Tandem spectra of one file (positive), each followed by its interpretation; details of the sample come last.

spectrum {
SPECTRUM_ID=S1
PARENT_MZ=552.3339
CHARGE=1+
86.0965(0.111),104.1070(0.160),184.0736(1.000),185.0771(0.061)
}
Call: A weak lead: LPC 18:2;O2, C26H50NO9P, [M+H]+. Retention time: 2.5 min.
Peaks: 184.0736 C5H15NO4P+; 104.1070 C5H14NO+; 86.0965 C5H12N+

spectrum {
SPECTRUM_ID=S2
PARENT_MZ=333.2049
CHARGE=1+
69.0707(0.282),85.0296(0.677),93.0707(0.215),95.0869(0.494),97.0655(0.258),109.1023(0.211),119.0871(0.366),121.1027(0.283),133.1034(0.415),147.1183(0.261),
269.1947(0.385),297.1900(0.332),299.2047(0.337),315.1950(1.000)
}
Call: Mass differences fit H2O to 315.1950. By mass alone: 109.1023 C8H13+, 97.0655 C6H9O+, 93.0707 C7H9+, 69.0707 C5H9+. No formula scored well. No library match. Retention time: 2.4 min.

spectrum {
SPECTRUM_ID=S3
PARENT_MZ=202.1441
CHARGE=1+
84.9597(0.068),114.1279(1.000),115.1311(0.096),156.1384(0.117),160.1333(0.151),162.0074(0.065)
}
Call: [M+H]+ of C10H19NO3, probably N-Acetylaminooctanoic acid, CCCCCCC(NC(C)=O)C(=O)O. Class: Carboxylic acids and derivatives. Retention time: 2.4 min.
Peaks: 160.1333 C8H18NO2+; 156.1384 C9H18NO+; 114.1279 C7H16N+
Possible structures for C10H19NO3 [M+H]+ (probability): N-Acetylaminooctanoic acid, CCCCCCC(NC(C)=O)C(=O)O, p=0.73; other, p=0.27

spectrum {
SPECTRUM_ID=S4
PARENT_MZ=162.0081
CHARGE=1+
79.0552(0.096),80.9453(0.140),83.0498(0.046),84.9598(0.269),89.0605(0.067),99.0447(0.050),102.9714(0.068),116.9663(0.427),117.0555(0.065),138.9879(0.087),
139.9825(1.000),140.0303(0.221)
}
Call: Reads as inorganic or metal-containing ion. Retention time: 2.3 min.

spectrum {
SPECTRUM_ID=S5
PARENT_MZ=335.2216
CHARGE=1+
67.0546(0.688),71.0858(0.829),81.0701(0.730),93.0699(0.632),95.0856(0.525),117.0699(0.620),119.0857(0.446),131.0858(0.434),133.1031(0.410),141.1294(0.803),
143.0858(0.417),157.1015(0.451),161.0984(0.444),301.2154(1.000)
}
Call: The ion is C20H31O4+. Retention time: 2.6 min.

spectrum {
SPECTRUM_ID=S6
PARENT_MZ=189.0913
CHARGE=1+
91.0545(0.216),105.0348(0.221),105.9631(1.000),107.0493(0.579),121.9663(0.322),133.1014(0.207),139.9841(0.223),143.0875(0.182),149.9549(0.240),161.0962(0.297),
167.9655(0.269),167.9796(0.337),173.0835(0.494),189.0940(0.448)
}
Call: The ion is C12H13O2+. A better scan would help confirm this. Much of the strong signal is not assigned to this ion. Retention time: 2.5 min.

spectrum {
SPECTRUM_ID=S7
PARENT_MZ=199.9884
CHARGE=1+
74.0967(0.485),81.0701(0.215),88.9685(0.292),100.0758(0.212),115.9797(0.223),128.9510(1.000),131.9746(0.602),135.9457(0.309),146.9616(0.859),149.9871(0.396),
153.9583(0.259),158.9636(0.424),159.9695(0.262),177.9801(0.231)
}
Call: Reads as inorganic or metal-containing ion. Retention time: 2.3 min.

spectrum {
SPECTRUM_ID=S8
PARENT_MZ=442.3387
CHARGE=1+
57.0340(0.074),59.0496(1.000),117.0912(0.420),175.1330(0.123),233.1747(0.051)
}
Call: [M+NH4]+ of C21H44O8, probably PPG (7), CC(O)COC(C)COC(C)COC(C)COC(C)COC(C)COC(C)CO. Class: Organooxygen compounds. Retention time: 2.5 min.
Peaks: 233.1747 C12H25O4+; 175.1330 C9H19O3+; 117.0912 C6H13O2+; 59.0496 C3H7O+; 57.0340 C3H5O+
Possible structures for C21H44O8 [M+NH4]+ (probability): PPG (7), CC(O)COC(C)COC(C)COC(C)COC(C)COC(C)COC(C)CO, p=0.86; CC(O)COCC(C)OCC(C)OCC(C)OCC(C)OCC(C)OCC(C)O, p=0.03; other, p=0.11

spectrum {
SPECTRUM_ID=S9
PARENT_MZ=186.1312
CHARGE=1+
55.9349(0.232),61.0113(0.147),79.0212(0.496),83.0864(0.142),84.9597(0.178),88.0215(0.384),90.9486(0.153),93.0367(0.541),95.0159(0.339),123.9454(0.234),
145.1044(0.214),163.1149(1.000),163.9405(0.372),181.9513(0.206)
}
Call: Tentative composition C10H20NS+. Much of the strong signal is not assigned to this ion. Retention time: 2.5 min.

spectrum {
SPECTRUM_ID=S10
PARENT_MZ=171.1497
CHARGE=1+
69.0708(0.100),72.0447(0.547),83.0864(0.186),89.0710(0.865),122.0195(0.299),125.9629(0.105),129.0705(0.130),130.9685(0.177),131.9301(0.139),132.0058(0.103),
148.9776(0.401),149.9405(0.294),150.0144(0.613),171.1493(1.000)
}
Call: The ion is C9H19N2O+. A better scan would help confirm this. Retention time: 2.5 min.

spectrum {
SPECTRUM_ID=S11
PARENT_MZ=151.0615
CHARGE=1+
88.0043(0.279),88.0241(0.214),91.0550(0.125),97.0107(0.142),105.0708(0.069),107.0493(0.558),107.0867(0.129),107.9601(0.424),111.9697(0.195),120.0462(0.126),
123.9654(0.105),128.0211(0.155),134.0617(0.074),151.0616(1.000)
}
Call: Tentative composition C6H7N4O+. This spectrum alone may not be enough to confirm it. Much of the strong signal is not assigned to this ion. Retention time: 2.5 min.

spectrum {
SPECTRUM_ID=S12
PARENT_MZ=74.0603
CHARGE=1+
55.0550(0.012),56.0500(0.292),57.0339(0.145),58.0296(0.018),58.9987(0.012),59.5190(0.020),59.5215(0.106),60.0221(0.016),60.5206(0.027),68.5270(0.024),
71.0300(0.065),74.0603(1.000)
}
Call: C3H8NO+; most likely C3H7NO as [M+H]+. No structure assigned. Retention time: 2.6 min.
Peaks: 74.0603 C3H8NO+ (precursor); 58.0296 C2H4NO+; 57.0339 C3H5O+; 56.0500 C3H6N+
Possible structures for C3H7NO [M+H]+ (probability): Aminoacetone, CC(=O)CN, p=0.38; Propanamide, CCC(N)=O, p=0.04; 3-Aminopropanal, NCCC=O, p=0.03; other, p=0.55

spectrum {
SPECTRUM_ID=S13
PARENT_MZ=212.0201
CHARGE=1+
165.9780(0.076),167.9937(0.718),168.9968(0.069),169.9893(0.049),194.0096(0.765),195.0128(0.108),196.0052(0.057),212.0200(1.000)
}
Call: [M+H]+ of C9H9NOS2, probably 2-(1,3-benzothiazol-2-ylsulfanyl)ethanol, OCCSc1nc2ccccc2s1. Class: Benzothiazoles. Retention time: 2.5 min.
Peaks: 212.0200 C9H10NOS2+ (precursor); 194.0096 C9H8NS2+; 167.9937 C7H6NS2+; 165.9780 C7H4NS2+
Possible structures for C9H9NOS2 [M+H]+ (probability): 2-(1,3-benzothiazol-2-ylsulfanyl)ethanol, OCCSc1nc2ccccc2s1, p=0.78; other, p=0.22

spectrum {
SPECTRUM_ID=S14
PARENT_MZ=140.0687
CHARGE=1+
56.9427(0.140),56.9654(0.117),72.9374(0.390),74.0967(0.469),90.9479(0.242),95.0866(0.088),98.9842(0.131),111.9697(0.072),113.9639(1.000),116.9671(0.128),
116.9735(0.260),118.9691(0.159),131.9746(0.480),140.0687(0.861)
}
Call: Tentative composition C5H11NNaO2+. This spectrum alone may not be enough to confirm it. Much of the strong signal is not assigned to this ion. Retention time: 2.5 min.

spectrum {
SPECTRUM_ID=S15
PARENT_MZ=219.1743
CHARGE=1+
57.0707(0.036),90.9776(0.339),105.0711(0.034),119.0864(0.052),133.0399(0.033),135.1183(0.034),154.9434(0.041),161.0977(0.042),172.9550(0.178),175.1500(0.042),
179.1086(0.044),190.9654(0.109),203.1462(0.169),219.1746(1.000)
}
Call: C15H23O+; most likely C15H22O as [M+H]+. No structure assigned. Retention time: 2.4 min.

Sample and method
Species: Mus musculus
MS platform: Q-Exactive
Study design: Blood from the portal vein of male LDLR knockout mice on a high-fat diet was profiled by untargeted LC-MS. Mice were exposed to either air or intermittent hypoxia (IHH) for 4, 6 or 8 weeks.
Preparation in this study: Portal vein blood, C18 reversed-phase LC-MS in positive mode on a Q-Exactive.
Medium: high-fat diet
Material: portal vein blood
Method: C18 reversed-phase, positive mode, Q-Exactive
Genotype: LDLR knockout
Title: Mouse Blood Metabolites
